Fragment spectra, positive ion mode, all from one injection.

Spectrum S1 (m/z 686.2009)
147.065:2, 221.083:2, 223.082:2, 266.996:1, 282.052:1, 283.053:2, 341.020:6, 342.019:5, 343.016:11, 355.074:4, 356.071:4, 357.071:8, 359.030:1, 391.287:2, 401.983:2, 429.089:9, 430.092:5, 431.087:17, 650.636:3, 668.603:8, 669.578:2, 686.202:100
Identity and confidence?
Unknown. Elutes at 8.1 min.

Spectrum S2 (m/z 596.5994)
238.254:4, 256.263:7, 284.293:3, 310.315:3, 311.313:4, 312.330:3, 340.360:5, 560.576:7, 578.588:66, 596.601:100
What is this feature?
Likely the lipid Cer 38:0;O2 (C38H77NO3, [M+H]+). Elutes at 8.2 min.
Assigned peaks: 238.254: C16H32N+; 256.263: C16H34NO+; 284.293: C18H38NO+; 560.576: C38H74NO+ (2 H2O lost); 578.588: C38H76NO2+ (H2O lost); 596.601: C38H78NO3+ precursor

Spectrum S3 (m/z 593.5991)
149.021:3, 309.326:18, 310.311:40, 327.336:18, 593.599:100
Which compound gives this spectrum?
[M+H]+ of C38H76N2O2; probably CCCCCCCCCCCCCCCCCC(=O)NCCNC(=O)CCCCCCCCCCCCCCCCC or a near isomer. Elutes at 8.2 min.
Chance of each structure for C38H76N2O2 [M+H]+: 74% CCCCCCCCCCCCCCCCCC(=O)NCCNC(=O)CCCCCCCCCCCCCCCCC; 26% not listed
Assigned peaks: 309.326: C20H41N2+; 310.311: C20H40NO+; 327.336: C20H43N2O+; 593.599: C38H77N2O2+ precursor

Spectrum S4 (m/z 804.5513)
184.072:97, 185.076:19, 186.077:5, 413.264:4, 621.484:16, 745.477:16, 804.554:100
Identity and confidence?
Tentative composition C44H80NNaO8P+. This scan alone may not settle the call. Elutes at 8.3 min.
Assigned peaks: 745.477: C41H71NaO8P+ (C3H9N lost); 804.554: C44H80NNaO8P+ precursor

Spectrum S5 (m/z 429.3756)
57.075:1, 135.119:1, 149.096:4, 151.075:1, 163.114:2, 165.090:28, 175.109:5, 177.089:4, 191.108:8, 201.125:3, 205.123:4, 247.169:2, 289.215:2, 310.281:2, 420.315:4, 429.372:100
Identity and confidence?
Tentative composition C29H49O2+. Elutes at 8.3 min.
Assigned peaks: 149.096: C10H13O+; 151.075: C9H11O2+; 165.090: C10H13O2+; 191.108: C12H15O2+; 205.123: C13H17O2+; 247.169: C16H23O2+ (C13H26 lost); 289.215: C19H29O2+ (C10H20 lost); 429.372: C29H49O2+ precursor

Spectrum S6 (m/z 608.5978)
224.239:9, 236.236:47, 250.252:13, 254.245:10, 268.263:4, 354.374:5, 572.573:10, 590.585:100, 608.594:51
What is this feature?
Tentatively the lipid Cer 39:1;O2 (C39H77NO3, [M+H]+). Elutes at 8.3 min.
Assigned peaks: 224.239: C15H30N+; 236.236: C16H30N+; 250.252: C17H32N+; 268.263: C17H34NO+; 354.374: C23H48NO+; 572.573: C39H74NO+ (2 H2O lost); 590.585: C39H76NO2+ (H2O lost); 608.594: C39H78NO3+ precursor

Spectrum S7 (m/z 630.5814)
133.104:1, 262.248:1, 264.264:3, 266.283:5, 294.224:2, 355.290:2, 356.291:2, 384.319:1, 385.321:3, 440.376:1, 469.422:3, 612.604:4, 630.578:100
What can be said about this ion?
Ion formula C39H77NNaO3+; adduct and structure open. This ion alone may not settle the call. Elutes at 8.3 min.

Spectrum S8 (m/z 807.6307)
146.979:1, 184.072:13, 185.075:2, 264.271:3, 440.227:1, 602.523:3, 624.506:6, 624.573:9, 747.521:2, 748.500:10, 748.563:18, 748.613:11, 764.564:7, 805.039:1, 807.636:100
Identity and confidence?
Likely the lipid SM 40:2;O2 (C45H89N2O6P, [M+Na]+). Elutes at 8.4 min.
Assigned peaks: 624.573: C42H74NO2+ (C3H15NNaO4P lost); 748.563: C42H80NNaO6P+ (C3H9N lost); 807.636: C45H89N2NaO6P+ precursor

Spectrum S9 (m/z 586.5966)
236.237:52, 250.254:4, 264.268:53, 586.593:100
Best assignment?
Likely formula C40H79NO3 ([M+H-2H2O]+, ion C40H76NO+). Elutes at 8.5 min.
Assigned peaks: 236.237: C16H30N+; 250.254: C17H32N+; 264.268: C18H34N+; 586.593: C40H76NO+ precursor

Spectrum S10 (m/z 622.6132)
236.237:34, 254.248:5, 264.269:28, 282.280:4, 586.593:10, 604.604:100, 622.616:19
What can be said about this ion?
Tentatively the lipid Cer 40:1;O2 (C40H79NO3, [M+H]+). Elutes at 8.5 min.
Assigned peaks: 236.237: C16H30N+; 254.248: C16H32NO+; 264.269: C18H34N+; 282.280: C18H36NO+; 586.593: C40H76NO+ (2 H2O lost); 604.604: C40H78NO2+ (H2O lost); 622.616: C40H80NO3+ precursor

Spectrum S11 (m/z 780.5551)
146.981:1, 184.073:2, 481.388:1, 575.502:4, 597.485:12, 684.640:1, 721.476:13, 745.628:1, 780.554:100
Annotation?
Tentatively the lipid PC 36:5 (C44H78NO8P, [M+H]+). This scan alone may not settle the call. Elutes at 8.6 min.
Assigned peaks: 184.073: C5H15NO4P+; 481.388: C29H53O5+; 575.502: C37H67O4+; 721.476: C41H70O8P+ (C3H9N lost); 780.554: C44H79NO8P+ precursor

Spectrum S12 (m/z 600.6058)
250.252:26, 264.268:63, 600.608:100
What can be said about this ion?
Likely the lipid Cer 41:1;O2 (C41H81NO3, [M+H-2H2O]+). Elutes at 8.7 min.
Assigned peaks: 250.252: C17H32N+; 264.268: C18H34N+; 600.608: C41H78NO+ precursor

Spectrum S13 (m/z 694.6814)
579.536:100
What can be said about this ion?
Formula candidates: C43H88N3O3+, score 0.34. Elutes at 8.7 min.

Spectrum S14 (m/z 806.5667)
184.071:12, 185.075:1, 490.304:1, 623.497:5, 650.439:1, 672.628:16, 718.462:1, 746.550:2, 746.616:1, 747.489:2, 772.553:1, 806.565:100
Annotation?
Tentative composition C46H81NO8P+. Elutes at 8.9 min.

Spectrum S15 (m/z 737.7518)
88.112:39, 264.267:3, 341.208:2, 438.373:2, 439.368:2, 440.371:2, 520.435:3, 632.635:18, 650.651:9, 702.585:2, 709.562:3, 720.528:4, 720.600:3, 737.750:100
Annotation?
Formula candidates: C47H97N2O3+, score 0.24. Low-mass fragments fit 88.112 C5H14N+. Elutes at 9.0 min.

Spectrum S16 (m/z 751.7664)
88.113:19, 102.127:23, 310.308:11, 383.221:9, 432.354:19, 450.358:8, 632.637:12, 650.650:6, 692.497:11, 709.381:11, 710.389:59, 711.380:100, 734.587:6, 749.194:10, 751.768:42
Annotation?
Low-mass fragments fit 102.127 C6H16N+, 88.113 C5H14N+. Elutes at 9.0 min.

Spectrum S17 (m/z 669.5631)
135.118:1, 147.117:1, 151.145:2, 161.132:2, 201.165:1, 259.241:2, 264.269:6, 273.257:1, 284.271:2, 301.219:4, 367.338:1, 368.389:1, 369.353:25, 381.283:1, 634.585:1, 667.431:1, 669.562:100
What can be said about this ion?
Tentative composition C47H73O2+. Elutes at 9.0 min.
Chance of each structure for C47H72O2 [M+H]+: 27% CC(C=CC1=C(C)CCCC1(C)C)=CC=CC(C)=CC(=O)OC1CCC2(C)C(=CCC3C4CC(C(C)CCCC(C)C)CC4(C)CCC32)C1; 14% CC(C=CC1=C(C)CCCC1(C)C)=CC=CC(C)=CC(=O)OC1CCC2(C)C(=CCC3C2CCC2(C)C(C(C)CCCC(C)C)CCC32)C1; 59% not listed
Assigned peaks: 135.118: C10H15+; 147.117: C11H15+; 161.132: C12H17+; 201.165: C15H21+; 259.241: C19H31+; 273.257: C20H33+; 369.353: C27H45+; 669.562: C47H73O2+ precursor

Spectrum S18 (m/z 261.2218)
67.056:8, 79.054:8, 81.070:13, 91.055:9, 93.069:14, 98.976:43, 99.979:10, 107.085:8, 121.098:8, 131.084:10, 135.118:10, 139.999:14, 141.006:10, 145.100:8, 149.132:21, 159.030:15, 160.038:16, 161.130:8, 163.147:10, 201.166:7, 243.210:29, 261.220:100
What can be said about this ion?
Ion formula C18H29O+; adduct and structure open. Elutes at 9.0 min.

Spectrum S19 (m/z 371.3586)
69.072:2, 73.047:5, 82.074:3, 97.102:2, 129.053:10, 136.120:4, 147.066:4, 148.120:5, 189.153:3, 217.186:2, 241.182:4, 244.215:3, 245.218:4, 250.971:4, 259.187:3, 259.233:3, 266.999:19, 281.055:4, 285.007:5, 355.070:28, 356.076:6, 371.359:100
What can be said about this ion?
Not annotated. Elutes at 9.1 min.

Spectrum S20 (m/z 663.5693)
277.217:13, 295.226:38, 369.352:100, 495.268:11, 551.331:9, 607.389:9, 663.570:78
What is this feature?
Likely formula C45H74O3 ([M+H]+, ion C45H75O3+). Elutes at 9.4 min.
Chance of each structure for C45H74O3 [M+H]+: 14% CCCCCc1oc(CCCCCCC(=O)OC2CCC3(C)C(=CCC4C3CCC3(C)C(C(C)CCCC(C)C)CCC43)C2)c(C)c1C; 86% not listed
Assigned peaks: 277.217: C18H29O2+; 295.226: C18H31O3+; 369.352: C27H45+; 663.570: C45H75O3+ precursor

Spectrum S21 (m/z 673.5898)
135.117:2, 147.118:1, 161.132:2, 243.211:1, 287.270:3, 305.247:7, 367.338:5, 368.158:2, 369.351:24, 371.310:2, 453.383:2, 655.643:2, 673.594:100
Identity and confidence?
Formula candidates: C42H77N2O4+, score 0.28. Low-mass fragments fit 161.132 C12H17+, 135.117 C10H15+. Elutes at 9.4 min.

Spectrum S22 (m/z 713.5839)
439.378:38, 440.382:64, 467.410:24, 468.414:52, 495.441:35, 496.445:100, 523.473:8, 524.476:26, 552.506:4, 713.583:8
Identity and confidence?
Formula candidates: C42H82O6P+, score 0.36. Elutes at 9.4 min.

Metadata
Run type: pooled QC
Method: QTOF positive mode
Study: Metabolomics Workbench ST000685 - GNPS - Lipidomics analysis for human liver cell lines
